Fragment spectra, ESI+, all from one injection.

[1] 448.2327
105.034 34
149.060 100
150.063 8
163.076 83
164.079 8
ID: Ion C24H34NO7+, likely [M+NH4]+ of C24H30O7; structure open. Class: Benzene and substituted derivatives. RT = 252 s.
Assigned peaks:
  105.034: C7H5O+
  149.060: C9H9O2+
  163.076: C10H11O2+

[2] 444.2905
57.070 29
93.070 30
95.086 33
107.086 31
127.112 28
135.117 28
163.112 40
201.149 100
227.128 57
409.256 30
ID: Precursor loses H2O + NH3 to 409.256. Low-mass fragments fit 135.117 C10H15+, 107.086 C8H11+, 95.086 C7H11+, 93.070 C7H9+, 57.070 C4H9+. RT = 246 s

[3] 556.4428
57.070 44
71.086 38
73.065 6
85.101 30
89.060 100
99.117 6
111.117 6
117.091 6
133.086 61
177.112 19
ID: Likely Octaethylene glycol monododecyl ether, CCCCCCCCCCCCOCCOCCOCCOCCOCCOCCOCCOCCO or a close isomer (C28H58O9, [M+NH4]+). Class: Organooxygen compounds. RT = 261 s.
Structure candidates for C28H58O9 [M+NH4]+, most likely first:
  Octaethylene glycol monododecyl ether, CCCCCCCCCCCCOCCOCCOCCOCCOCCOCCOCCOCCO 0.74
  not listed 0.26
Assigned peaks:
  57.070: C4H9+
  71.086: C5H11+
  73.065: C4H9O+
  85.101: C6H13+
  89.060: C4H9O2+
  99.117: C7H15+
  111.117: C8H15+
  117.091: C6H13O2+
  133.086: C6H13O3+
  177.112: C8H17O4+

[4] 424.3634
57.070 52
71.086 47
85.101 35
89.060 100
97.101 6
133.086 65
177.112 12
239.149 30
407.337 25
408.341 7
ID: Tentatively Laureth-5, CCCCCCCCCCCCOCCOCCOCCOCCOCCO or a related isomer (C22H46O6, [M+NH4]+). Class: Organooxygen compounds. RT = 262 s.
Structure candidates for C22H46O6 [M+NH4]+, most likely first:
  Laureth-5, CCCCCCCCCCCCOCCOCCOCCOCCOCCO 0.69
  CCCCCC(C)CCCCCOCCOCCOCCOCCOCCO 0.07
  CCCCCCCCC(C)CCOCCOCCOCCOCCOCCO 0.06
  CCCCCCC(C)CCCCOCCOCCOCCOCCOCCO 0.03
  not listed 0.15
Assigned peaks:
  57.070: C4H9+
  71.086: C5H11+
  85.101: C6H13+
  97.101: C7H13+
  239.149: C10H23O6+
  407.337: C22H47O6+

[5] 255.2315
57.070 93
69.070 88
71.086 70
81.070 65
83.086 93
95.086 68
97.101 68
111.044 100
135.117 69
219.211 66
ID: Ion formula C16H31O2+; adduct and structure open. Class: Fatty Acyls. RT = 252 s.
Assigned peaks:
  57.070: C4H9+
  69.070: C5H9+
  71.086: C5H11+
  81.070: C6H9+
  83.086: C6H11+
  95.086: C7H11+
  97.101: C7H13+
  135.117: C10H15+
  219.211: C16H27+

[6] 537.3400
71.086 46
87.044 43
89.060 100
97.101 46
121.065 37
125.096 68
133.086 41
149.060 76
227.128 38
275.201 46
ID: Ion formula probably C30H49O8+. This scan alone may not settle the call. RT = 253 s.
Assigned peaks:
  71.086: C5H11+
  87.044: C4H7O2+
  97.101: C7H13+
  121.065: C8H9O+
  149.060: C9H9O2+
  227.128: C12H19O4+
  275.201: C18H27O2+

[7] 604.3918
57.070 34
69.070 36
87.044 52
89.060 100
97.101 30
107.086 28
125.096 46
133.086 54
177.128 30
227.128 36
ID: Low-mass fragments fit 133.086 C6H13O3+, 107.086 C8H11+, 97.101 C7H13+, 89.060 C4H9O2+, 87.044 C4H7O2+, 69.070 C5H9+, 57.070 C4H9+. Commonly read as 133.086 (polyethylene glycol unit), 89.060 (polyethylene glycol unit), though other structures fit. RT = 248 s

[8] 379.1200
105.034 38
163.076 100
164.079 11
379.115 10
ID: Formula candidates: C18H20N4NaO2S+ (100% of fragment height). RT = 249 s

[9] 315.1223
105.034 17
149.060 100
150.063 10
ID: [M+H]+ of C18H18O5, probably Diethylene glycol dibenzoate, O=C(OCCOCCOC(=O)c1ccccc1)c1ccccc1. RT = 248 s.
Structure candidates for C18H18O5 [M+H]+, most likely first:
  Diethylene glycol dibenzoate, O=C(OCCOCCOC(=O)c1ccccc1)c1ccccc1 0.84
  not listed 0.16
Assigned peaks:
  105.034: C7H5O+ benzoyl
  149.060: C9H9O2+ (*CCOC(=O)c1ccccc1)

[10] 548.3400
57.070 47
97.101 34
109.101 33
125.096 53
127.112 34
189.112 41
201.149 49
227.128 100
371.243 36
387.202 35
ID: Ion formula probably C27H50NO10+. RT = 247 s.
Assigned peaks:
  57.070: C4H9+
  97.101: C7H13+
  109.101: C8H13+
  127.112: C8H15O+
  189.112: C9H17O4+
  201.149: C11H21O3+
  227.128: C12H19O4+
  371.243: C20H35O6+
  387.202: C19H31O8+

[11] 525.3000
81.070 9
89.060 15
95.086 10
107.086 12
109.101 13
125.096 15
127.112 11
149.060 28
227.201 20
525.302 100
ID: Low-mass fragments fit 109.101 C8H13+, 107.086 C8H11+, 95.086 C7H11+, 89.060 C4H9O2+, 81.070 C6H9+. Commonly read as 89.060 (polyethylene glycol unit), though other structures fit. RT = 250 s

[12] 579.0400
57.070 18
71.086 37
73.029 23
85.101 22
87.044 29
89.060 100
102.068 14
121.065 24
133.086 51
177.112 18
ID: Low-mass fragments fit 89.060 C4H9O2+, 87.044 C4H7O2+, 85.101 C6H13+, 73.029 C3H5O2+, 71.086 C5H11+, 57.070 C4H9+. Commonly read as 89.060 (polyethylene glycol unit), though other structures fit. RT = 254 s

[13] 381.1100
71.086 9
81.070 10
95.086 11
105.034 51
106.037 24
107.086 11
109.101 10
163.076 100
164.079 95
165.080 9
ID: Ion formula probably C20H22KO5+. RT = 249 s.
Assigned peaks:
  71.086: C5H11+
  81.070: C6H9+
  95.086: C7H11+
  105.034: C7H5O+
  107.086: C8H11+
  109.101: C8H13+
  163.076: C10H11O2+

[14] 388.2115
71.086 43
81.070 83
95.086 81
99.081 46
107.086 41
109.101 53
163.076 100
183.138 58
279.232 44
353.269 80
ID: Ion formula C22H30NO5+; adduct and structure open. This scan alone may not settle the call. RT = 249 s.
Assigned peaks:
  71.086: C5H11+
  81.070: C6H9+
  95.086: C7H11+
  99.081: C6H11O+
  107.086: C8H11+
  109.101: C8H13+
  163.076: C10H11O2+
  183.138: C11H19O2+

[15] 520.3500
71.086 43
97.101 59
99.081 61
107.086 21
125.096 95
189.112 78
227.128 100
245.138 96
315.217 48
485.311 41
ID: Ion C26H50NO9+, likely [M+NH4]+ of C26H46O9; structure open. RT = 247 s.
Assigned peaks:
  71.086: C5H11+
  97.101: C7H13+
  99.081: C6H11O+
  107.086: C8H11+
  189.112: C9H17O4+
  227.128: C12H19O4+
  245.138: C12H21O5+
  315.217: C17H31O5+
  485.311: C26H45O8+

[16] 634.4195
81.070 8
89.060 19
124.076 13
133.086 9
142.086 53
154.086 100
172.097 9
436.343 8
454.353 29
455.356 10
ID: Low-mass fragments fit 89.060 C4H9O2+, 81.070 C6H9+. Commonly read as 89.060 (polyethylene glycol unit), though other structures fit. RT = 248 s

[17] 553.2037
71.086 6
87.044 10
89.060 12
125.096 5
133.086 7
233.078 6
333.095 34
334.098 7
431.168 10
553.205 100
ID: Ion formula probably C28H34NaO10+. This scan alone may not settle the call. RT = 251 s.
Assigned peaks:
  71.086: C5H11+
  87.044: C4H7O2+
  89.060: C4H9O2+
  133.086: C6H13O3+
  233.078: C11H14NaO4+
  333.095: C15H18NaO7+
  553.205: C28H34NaO10+ (precursor)

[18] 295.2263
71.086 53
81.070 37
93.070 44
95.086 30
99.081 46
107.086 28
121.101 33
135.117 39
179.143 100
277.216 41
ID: A weak lead: FA 18:3;O, C18H30O3, [M+H]+. RT = 251 s.
Assigned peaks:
  71.086: C5H11+
  81.070: C6H9+
  93.070: C7H9+
  95.086: C7H11+
  99.081: C6H11O+
  107.086: C8H11+
  135.117: C10H15+
  179.143: C12H19O+
  277.216: C18H29O2+

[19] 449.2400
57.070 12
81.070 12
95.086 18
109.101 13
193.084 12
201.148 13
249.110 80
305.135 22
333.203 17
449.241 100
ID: Ion formula probably C22H33N4O6+. This spectrum alone may not be enough to confirm it. RT = 246 s.
Assigned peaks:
  57.070: C4H9+
  81.070: C6H9+
  95.086: C7H11+
  109.101: C8H13+
  193.084: C9H11N3O2+•
  201.148: C11H21O3+
  249.110: C12H15N3O3+•
  333.203: C15H29N2O6+
  449.241: C22H33N4O6+ (precursor)

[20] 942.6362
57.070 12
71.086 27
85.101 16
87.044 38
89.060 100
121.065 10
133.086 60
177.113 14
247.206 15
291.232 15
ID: Tentatively CCCCCCCCCc1ccc(OCCOCCOCCOCCOCCOCCOCCOCCOCCOCCOCCOCCOCCOCCOCCOCCO)cc1 or a related isomer (C47H88O17, [M+NH4]+). RT = 262 s.
Structure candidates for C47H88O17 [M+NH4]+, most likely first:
  CCCCCCCCCc1ccc(OCCOCCOCCOCCOCCOCCOCCOCCOCCOCCOCCOCCOCCOCCOCCOCCO)cc1 0.37
  CCCCCCC(C)(C)c1ccc(OCCOCCOCCOCCOCCOCCOCCOCCOCCOCCOCCOCCOCCOCCOCCOCCO)cc1 0.07
  CCCCCC(C)(CC)c1ccc(OCCOCCOCCOCCOCCOCCOCCOCCOCCOCCOCCOCCOCCOCCOCCOCCO)cc1 0.06
  CCCC(C)(CC(C)C)c1ccc(OCCOCCOCCOCCOCCOCCOCCOCCOCCOCCOCCOCCOCCOCCOCCOCCO)cc1 0.06
  not listed 0.44
Assigned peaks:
  57.070: C4H9+
  71.086: C5H11+
  85.101: C6H13+
  87.044: C4H7O2+
  89.060: C4H9O2+
  121.065: C8H9O+
  133.086: C6H13O3+
  177.113: C8H17O4+
  247.206: C17H27O+
  291.232: C19H31O2+

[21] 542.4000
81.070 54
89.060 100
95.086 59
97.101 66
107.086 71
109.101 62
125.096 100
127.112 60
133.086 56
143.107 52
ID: Low-mass fragments fit 143.107 C8H15O2+, 133.086 C6H13O3+, 109.101 C8H13+, 107.086 C8H11+, 97.101 C7H13+, 95.086 C7H11+, 89.060 C4H9O2+, 81.070 C6H9+. Commonly read as 133.086 (polyethylene glycol unit), 89.060 (polyethylene glycol unit), though other structures fit. RT = 248 s

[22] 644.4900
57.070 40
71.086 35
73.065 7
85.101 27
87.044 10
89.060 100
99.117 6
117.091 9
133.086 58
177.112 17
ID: Tentatively CCCCCCCCCCCCOCCOCCOCCOCCOCCOCCOCCOCCOCCOCCO or a related isomer (C32H66O11, [M+NH4]+). Class: Organooxygen compounds. RT = 260 s.
Structure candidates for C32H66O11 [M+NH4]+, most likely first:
  CCCCCCCCCCCCOCCOCCOCCOCCOCCOCCOCCOCCOCCOCCO 0.54
  not listed 0.46
Assigned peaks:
  57.070: C4H9+
  71.086: C5H11+
  73.065: C4H9O+
  85.101: C6H13+
  87.044: C4H7O2+
  89.060: C4H9O2+
  99.117: C7H15+
  117.091: C6H13O2+
  133.086: C6H13O3+
  177.112: C8H17O4+

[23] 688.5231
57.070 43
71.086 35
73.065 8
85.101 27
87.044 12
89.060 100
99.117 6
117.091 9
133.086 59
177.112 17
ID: Tentatively CCCCCCCCCCCCOCCOCCOCCOCCOCCOCCOCCOCCOCCOCCOCCO or a related isomer (C34H70O12, [M+NH4]+). Class: Organooxygen compounds. RT = 260 s.
Structure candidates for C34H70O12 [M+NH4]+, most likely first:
  CCCCCCCCCCCCOCCOCCOCCOCCOCCOCCOCCOCCOCCOCCOCCO 0.57
  not listed 0.43
Assigned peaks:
  57.070: C4H9+
  71.086: C5H11+
  73.065: C4H9O+
  85.101: C6H13+
  87.044: C4H7O2+
  89.060: C4H9O2+
  99.117: C7H15+
  117.091: C6H13O2+
  133.086: C6H13O3+
  177.112: C8H17O4+

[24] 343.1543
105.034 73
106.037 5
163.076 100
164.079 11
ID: Tentatively Di(propylene glycol) dibenzoate, CC(COCC(C)OC(=O)c1ccccc1)OC(=O)c1ccccc1 (C20H22O5, [M+H]+). Class: Benzene and substituted derivatives. RT = 249 s.
Structure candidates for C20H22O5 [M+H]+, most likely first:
  Di(propylene glycol) dibenzoate, CC(COCC(C)OC(=O)c1ccccc1)OC(=O)c1ccccc1 0.61
  2-(2-benzoyloxypropoxy)propyl benzoate, CC(COC(=O)c1ccccc1)OCC(C)OC(=O)c1ccccc1 0.11
  3-(3-benzoyloxypropoxy)propyl benzoate, O=C(OCCCOCCCOC(=O)c1ccccc1)c1ccccc1 0.10
  2-(1-benzoyloxypropan-2-yloxy)propyl benzoate, CC(COC(=O)c1ccccc1)OC(C)COC(=O)c1ccccc1 0.09
  not listed 0.09
Assigned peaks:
  105.034: C7H5O+
  163.076: C10H11O2+

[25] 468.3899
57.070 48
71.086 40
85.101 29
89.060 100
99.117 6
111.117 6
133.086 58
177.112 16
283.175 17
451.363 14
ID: Tentatively Hexaethylene glycol monododecyl ether, CCCCCCCCCCCCOCCOCCOCCOCCOCCOCCO or a related isomer (C24H50O7, [M+NH4]+). Class: Organooxygen compounds. RT = 263 s.
Structure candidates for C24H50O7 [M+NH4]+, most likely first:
  Hexaethylene glycol monododecyl ether, CCCCCCCCCCCCOCCOCCOCCOCCOCCOCCO 0.57
  not listed 0.43
Assigned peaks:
  57.070: C4H9+
  71.086: C5H11+
  85.101: C6H13+
  99.117: C7H15+
  111.117: C8H15+
  283.175: C12H27O7+
  451.363: C24H51O7+

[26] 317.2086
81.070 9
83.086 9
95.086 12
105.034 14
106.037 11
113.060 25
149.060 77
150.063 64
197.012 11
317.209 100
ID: Ion formula probably C18H30NaO3+. This ion alone may not settle the call. RT = 251 s.
Assigned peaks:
  81.070: C6H9+
  83.086: C6H11+
  95.086: C7H11+
  105.034: C7H5O+
  113.060: C6H9O2+
  149.060: C9H9O2+
  317.209: C18H30NaO3+ (precursor)

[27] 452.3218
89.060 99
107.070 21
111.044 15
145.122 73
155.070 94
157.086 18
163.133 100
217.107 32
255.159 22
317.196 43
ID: [M+NH4]+ of C22H42O8, probably Bis[2-(2-butoxyethoxy)ethyl] hexandioate, CCCCOCCOCCOC(=O)CCCCC(=O)OCCOCCOCCCC. RT = 250 s.
Structure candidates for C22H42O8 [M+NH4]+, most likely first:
  Bis[2-(2-butoxyethoxy)ethyl] hexandioate, CCCCOCCOCCOC(=O)CCCCC(=O)OCCOCCOCCCC 0.71
  bis[2-(2-butoxyethoxy)ethyl] 2-propylpropanedioate, CCCCOCCOCCOC(=O)C(CCC)C(=O)OCCOCCOCCCC 0.03
  not listed 0.26
Assigned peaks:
  89.060: C4H9O2+
  107.070: C4H11O3+
  111.044: C6H7O2+
  145.122: C8H17O2+ (*CCOCCOCCCC)
  155.070: C8H11O3+
  157.086: C8H13O3+
  163.133: C8H19O3+ (*OCCOCCOCCCC)
  217.107: C10H17O5+

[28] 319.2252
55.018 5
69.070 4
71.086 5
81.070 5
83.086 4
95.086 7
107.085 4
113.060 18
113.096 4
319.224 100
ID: Formula candidates: C20H31O3+ (92% of fragment height). Under C20H31O3+: assigned ions: 113.096 C7H13O+, 113.060 C6H9O2+, 107.085 C8H11+, 95.086 C7H11+, 83.086 C6H11+, 81.070 C6H9+, 71.086 C5H11+, 69.070 C5H9+, 55.018 C3H3O+. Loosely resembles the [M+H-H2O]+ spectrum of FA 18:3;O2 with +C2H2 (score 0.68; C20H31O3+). RT = 246 s

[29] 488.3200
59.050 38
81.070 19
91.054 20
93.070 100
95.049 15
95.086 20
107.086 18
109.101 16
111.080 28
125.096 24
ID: Low-mass fragments fit 109.101 C8H13+, 107.086 C8H11+, 95.086 C7H11+, 93.070 C7H9+, 91.054 C7H7+, 81.070 C6H9+, 59.050 C3H7O+. Commonly read as 91.054 (benzyl or tropylium), though other structures fit. Formula candidates: C25H46NO8+ (100% of fragment height). RT = 247 s

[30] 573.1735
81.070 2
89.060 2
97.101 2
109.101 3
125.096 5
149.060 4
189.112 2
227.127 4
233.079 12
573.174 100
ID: Ion C30H30NaO10+, likely [M+Na]+ of C30H30O10; structure open. This scan alone may not settle the call. RT = 250 s.
Structure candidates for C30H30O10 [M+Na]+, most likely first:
  O=C(OCCOCCOC(=O)c1ccccc1C(=O)OCCOCCOC(=O)c1ccccc1)c1ccccc1 (in silico) 0.16
  not listed 0.84
Assigned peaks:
  81.070: C6H9+
  89.060: C4H9O2+
  97.101: C7H13+
  109.101: C8H13+
  149.060: C9H9O2+
  189.112: C9H17O4+
  227.127: C12H19O4+
  233.079: C11H14NaO4+
  573.174: C30H30NaO10+ (precursor)

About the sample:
Organism: Homo sapiens
Acquired on: Q Exactive
Sample metadata: time: day 3; method: C18 reverse phase, positive ESI, Q Exactive; extract: ethanol-water (9:1); material: arm skin swab
